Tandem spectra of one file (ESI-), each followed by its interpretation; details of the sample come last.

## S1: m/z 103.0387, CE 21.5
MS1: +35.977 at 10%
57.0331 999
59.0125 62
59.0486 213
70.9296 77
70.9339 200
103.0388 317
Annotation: Neutral losses: CO2 to 59.0486, CH2O2 to 57.0331. RT = 34.2 min

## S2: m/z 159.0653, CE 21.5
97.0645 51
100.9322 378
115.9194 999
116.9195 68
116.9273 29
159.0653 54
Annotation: Reads as inorganic or metal-containing ion. The spectrum may be mixed. RT = 34.2 min

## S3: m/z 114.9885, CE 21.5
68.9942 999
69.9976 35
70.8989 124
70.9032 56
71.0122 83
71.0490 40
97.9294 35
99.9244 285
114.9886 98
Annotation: Reads as inorganic or metal-containing ion. This scan alone may not settle the call. RT = 34.2 min

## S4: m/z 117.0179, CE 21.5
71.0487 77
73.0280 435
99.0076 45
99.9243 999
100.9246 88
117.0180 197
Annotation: Reads as inorganic or metal-containing ion. The spectrum may be mixed. RT = 34.2 min

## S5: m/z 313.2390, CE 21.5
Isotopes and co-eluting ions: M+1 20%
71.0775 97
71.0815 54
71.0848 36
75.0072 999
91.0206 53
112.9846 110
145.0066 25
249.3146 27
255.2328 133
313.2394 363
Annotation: Ion C18H33O4-, likely [M-H]- of C18H34O4; structure open. Some main peaks are unassigned, so the spectrum may be mixed. RT = 34.2 min

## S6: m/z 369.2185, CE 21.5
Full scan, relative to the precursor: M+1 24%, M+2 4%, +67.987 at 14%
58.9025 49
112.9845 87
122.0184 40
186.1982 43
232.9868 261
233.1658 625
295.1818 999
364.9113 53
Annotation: Tentative formulas, best first: C22H29N2O3- (score 0.77, explains 52%). Top candidate: [M-H]- of C22H30N2O3. Under C22H29N2O3-: main product ions: 295.1818 C19H23N2O-, 233.1658 C14H21N2O-. RT = 34.2 min

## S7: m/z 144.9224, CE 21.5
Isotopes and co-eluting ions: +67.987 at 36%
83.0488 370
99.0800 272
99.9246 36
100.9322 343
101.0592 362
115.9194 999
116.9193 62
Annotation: Reads as inorganic or metal-containing ion. RT = 34.2 min

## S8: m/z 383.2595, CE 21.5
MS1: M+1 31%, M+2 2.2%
163.1117 19
207.1392 12 C13H19O2-
337.2181 7 C23H29O2- loss of C2H6O
383.2594 999 C25H35O3- precursor
Annotation: Composition C25H35O3-; not identified further. RT = 34.2 min

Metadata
Organism or sample type: Solanum lycopersicum
Mass spectrometer: Thermo Q Exactive Plus Orbitrap
Treatment: control (no waterlogging)
Strain: Moneymaker
Extract: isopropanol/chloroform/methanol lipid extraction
Material: roots
Method: C30 reversed phase, negative mode
Run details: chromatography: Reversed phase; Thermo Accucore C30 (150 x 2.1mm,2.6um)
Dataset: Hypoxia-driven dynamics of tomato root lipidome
